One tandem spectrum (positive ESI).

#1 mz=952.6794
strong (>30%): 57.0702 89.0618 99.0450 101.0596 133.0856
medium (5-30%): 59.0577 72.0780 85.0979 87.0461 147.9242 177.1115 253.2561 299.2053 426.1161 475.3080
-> Ion formula probably C46H98NO18+. Estimated probability 0.50. Retention time: 27.2 min.
Possible structures for C46H94O18 [M+NH4]+ (probability): CCCCCCCCCCCCOCCOCCOCCOCCOCCOCCOCCOCCOCCOCCOCCOCCOCCOCCOCCOCCOCCO: 0.18; none of these: 0.82
Peaks: 475.3080 = C28H43O6+; 177.1115 = C8H17O4+; 133.0856 = C6H13O3+; 101.0596 = C5H9O2+; 99.0450 = C5H7O2+; 57.0702 = C4H9+

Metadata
Source: Nocardia sp.
Acquired on: 6530A Q-TOF LC/MS
Study design: Extracts of environmental Streptomyces and Nocardia actinobacterial isolates from Mexico were profiled by LC-MS/MS for natural products discovery. The design is a survey of isolates without treatment groups.
Latitude and longitude as deposited: 26.59 N, 102.03 W
Strain: CC227C
Project: Mexican Actinobacterial Isolates
